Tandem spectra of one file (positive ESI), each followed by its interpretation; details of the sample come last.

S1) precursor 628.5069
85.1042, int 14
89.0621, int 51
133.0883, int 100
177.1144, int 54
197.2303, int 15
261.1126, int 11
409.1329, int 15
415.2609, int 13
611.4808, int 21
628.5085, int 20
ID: Losses from the precursor: NH3 to 611.4808. RT 470 s.

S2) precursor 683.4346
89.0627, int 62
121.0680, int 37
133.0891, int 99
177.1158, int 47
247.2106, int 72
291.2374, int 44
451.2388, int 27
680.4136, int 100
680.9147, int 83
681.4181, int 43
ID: Best ion formula, uncertain: C35H64NaO11+. A better scan would help confirm this. RT 419 s.

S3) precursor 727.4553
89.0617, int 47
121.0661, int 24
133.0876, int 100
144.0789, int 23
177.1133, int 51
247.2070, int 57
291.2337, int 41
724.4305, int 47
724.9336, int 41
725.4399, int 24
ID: Small ions: 89.0617 C4H9O2+. RT 416 s.

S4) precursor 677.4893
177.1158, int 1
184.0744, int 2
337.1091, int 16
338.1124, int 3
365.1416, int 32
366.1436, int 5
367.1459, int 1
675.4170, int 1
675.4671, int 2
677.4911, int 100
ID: Best ion formula, uncertain: C34H70NaO11+. Another ion of the same compound would help confirm this. RT 465 s.

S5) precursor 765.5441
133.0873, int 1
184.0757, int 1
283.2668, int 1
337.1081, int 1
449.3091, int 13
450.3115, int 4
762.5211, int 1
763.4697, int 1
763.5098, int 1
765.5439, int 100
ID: Best ion formula, uncertain: C42H79NaO8P+. Another ion of the same compound would help confirm this. RT 479 s.

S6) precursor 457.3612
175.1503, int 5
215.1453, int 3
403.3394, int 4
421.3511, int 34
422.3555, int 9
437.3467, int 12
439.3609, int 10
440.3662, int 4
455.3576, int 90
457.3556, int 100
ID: Best ion formula, uncertain: C30H47O3+. What was isolated is the M+2 isotope of that ion. RT 484 s.

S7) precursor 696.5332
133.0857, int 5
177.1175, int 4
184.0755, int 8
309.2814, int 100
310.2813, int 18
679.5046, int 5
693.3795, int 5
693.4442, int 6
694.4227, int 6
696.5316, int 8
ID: Tentatively CCCCCCCCC=CCCCCCCCC(=O)OCCOCCOCCOCCOCCOCCOCCOCCOCCO or a related isomer (C36H70O11, [M+NH4]+). RT 511 s.
Chance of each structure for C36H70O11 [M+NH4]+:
  54% CCCCCCCCC=CCCCCCCCC(=O)OCCOCCOCCOCCOCCOCCOCCOCCOCCO
  46% other
Peak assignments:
  696.5316 C36H74NO11+ precursor
  679.5046 C36H71O11+ loss of NH3
  309.2814 C20H37O2+
  184.0755 C12H10NO+
  133.0857 C6H13O3+

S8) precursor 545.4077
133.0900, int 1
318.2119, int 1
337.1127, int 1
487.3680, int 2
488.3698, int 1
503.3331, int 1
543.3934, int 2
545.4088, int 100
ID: Best ion formula, uncertain: C28H58NaO8+. Another ion of the same compound would help confirm this. RT 457 s.

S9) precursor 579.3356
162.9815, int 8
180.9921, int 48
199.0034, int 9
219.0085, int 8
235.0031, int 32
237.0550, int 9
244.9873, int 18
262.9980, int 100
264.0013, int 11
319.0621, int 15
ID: Best ion formula, uncertain: C28H52O10P+. A better scan would help confirm this. RT 496 s.

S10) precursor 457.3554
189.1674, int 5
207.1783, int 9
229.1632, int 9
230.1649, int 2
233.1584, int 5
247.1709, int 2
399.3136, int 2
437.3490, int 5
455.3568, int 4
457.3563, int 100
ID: Best ion formula, uncertain: C24H50NaO6+. Another ion of the same compound would help confirm this. RT 458 s.

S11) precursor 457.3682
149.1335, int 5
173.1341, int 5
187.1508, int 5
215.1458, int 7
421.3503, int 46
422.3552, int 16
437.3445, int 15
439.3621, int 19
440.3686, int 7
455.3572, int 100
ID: Losses from the precursor: 2 H2O to 421.3503. Small ions: 149.1335 C11H17+. RT 485 s.

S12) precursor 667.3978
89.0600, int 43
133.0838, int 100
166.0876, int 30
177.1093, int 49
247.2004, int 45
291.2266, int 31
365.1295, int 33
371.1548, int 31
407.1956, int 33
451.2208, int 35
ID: Small ions: 89.0600 C4H9O2+. RT 413 s.

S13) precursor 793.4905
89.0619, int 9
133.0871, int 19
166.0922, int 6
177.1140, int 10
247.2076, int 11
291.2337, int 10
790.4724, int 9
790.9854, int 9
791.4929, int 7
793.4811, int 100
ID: Not annotated. RT 416 s.

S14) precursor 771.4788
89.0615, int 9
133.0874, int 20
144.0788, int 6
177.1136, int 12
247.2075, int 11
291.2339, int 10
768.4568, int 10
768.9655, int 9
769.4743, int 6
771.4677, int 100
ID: Small ions: 89.0615 C4H9O2+. RT 416 s.

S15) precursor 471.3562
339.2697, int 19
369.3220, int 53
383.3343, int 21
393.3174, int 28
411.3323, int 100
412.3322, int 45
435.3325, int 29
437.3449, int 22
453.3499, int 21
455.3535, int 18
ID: Best ion formula, uncertain: C29H47N2O3+. A better scan would help confirm this. RT 483 s.
Peak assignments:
  453.3499 C29H45N2O2+ loss of H2O
  393.3174 C28H41O+ loss of CH6N2O2
  383.3343 C27H43O+ loss of C2H4N2O2
  339.2697 C24H35O+

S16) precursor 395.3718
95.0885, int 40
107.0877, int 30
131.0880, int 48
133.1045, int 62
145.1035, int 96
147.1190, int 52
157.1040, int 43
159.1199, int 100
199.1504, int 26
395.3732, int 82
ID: No confident match or formula. RT 468 s.

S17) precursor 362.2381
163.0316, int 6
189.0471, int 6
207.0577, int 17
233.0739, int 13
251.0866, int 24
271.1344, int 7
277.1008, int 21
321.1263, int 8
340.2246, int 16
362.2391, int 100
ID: Likely calcium adduct ion: CaC17H39N2OCl+. RT 446 s.

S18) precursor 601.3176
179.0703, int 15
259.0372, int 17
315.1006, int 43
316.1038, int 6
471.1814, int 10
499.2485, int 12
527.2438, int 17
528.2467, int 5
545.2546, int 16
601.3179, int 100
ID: C28H51NaO10P+; most likely C28H51O10P as [M+Na]+. No structure assigned. A better scan would help confirm this. RT 495 s.
Peak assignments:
  601.3179 C28H51NaO10P+ precursor
  545.2546 C24H43NaO10P+ loss of C4H8
  527.2438 C24H41NaO9P+ loss of C4H10O
  471.1814 C20H33NaO9P+

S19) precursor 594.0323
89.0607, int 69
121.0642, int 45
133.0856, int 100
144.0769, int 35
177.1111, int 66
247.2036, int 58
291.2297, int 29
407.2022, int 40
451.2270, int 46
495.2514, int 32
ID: Small ions: 89.0607 C4H9O2+. RT 414 s.

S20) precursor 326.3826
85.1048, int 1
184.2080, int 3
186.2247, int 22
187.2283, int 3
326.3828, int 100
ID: Ion formula C22H48N+; adduct and structure open. A better scan would help confirm this. RT 472 s.

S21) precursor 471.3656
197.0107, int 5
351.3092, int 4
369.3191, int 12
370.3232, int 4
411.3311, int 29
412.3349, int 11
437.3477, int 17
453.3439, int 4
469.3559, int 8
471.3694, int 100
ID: Best ion formula, uncertain: C27H51O6+. A better scan would help confirm this. RT 481 s.

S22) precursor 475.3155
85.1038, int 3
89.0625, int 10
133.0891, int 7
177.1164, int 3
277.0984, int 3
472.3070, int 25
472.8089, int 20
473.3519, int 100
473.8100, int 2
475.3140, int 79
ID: Best ion formula, uncertain: C27H43N2O5+. This spectrum alone may not be enough to confirm it. Some main peaks are unassigned, so the spectrum may be mixed. RT 432 s.

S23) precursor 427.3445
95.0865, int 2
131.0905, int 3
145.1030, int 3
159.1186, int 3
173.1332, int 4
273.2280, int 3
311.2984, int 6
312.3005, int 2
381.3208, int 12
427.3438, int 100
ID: Small ions: 95.0865 C7H11+. RT 479 s.

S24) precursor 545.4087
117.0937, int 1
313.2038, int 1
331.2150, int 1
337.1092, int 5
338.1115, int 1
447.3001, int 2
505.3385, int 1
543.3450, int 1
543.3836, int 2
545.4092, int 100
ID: Best ion formula, uncertain: C28H58NaO8+. Another ion of the same compound would help confirm this. RT 477 s.

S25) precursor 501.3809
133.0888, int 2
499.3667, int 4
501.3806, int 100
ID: Best ion formula, uncertain: C26H54NaO7+. Another ion of the same compound would help confirm this. RT 491 s.

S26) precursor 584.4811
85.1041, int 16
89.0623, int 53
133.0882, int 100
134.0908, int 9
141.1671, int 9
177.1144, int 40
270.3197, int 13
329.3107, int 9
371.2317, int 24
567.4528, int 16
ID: Best ion formula, uncertain: C30H66NO9+. A better scan would help confirm this. RT 471 s.
Peak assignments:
  567.4528 C30H63O9+ loss of NH3
  371.2317 C16H35O9+

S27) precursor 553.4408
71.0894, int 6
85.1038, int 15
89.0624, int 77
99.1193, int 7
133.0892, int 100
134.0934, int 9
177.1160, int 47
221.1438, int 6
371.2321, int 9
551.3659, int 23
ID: Best ion formula, uncertain: C28H61N2O8+. Another ion of the same compound would help confirm this. RT 437 s.

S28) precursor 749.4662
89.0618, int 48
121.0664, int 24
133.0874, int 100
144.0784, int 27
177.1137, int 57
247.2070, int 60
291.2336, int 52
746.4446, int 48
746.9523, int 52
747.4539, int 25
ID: Small ions: 89.0618 C4H9O2+. RT 416 s.

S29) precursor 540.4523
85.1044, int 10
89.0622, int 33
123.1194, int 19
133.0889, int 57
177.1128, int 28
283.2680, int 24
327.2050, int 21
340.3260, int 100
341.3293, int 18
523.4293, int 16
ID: Best ion formula, uncertain: C28H62NO8+. A better scan would help confirm this. RT 466 s.

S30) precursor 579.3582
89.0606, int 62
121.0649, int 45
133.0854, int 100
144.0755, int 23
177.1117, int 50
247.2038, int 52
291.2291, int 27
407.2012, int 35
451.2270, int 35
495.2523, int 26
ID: Small ions: 89.0606 C4H9O2+. RT 415 s.

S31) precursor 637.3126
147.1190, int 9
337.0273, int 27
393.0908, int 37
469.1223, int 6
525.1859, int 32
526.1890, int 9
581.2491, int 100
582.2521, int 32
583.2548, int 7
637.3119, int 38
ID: Tentative formulas, best first: C29H49O15+ (score 0.11, explains 96%). Losses from the precursor: C4H8 to 581.2491. RT 498 s.

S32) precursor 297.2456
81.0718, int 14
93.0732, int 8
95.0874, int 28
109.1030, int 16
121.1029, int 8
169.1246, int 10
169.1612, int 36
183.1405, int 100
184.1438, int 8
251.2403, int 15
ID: C18H33O3+; most likely C18H32O3 as [M+H]+. No structure assigned. Some main peaks are unassigned, so the spectrum may be mixed. RT 425 s.

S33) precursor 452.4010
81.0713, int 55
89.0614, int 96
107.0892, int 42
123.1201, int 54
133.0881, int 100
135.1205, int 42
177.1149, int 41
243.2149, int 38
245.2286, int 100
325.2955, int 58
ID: Ion formula C24H54NO6+; adduct and structure open. A better scan would help confirm this. RT 477 s.

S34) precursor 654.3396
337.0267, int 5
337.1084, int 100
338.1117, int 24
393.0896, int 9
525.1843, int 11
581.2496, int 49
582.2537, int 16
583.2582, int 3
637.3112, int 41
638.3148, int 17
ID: Tentative formulas, best first: C35H48N3O9+ (score 0.24, explains 94%); C40H48NO7+ (score 0.10, explains 94%). Losses from the precursor: NH3 to 637.3112. RT 499 s.

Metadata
Organism: Homo sapiens
MS platform: maXis
Preparation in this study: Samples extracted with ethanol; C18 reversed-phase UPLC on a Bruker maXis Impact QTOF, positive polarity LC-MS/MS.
Material: oral cavity swab
Method: C18 RP-UPLC maXis Impact positive mode
Clinical group: healthy late preterm infant
Tags: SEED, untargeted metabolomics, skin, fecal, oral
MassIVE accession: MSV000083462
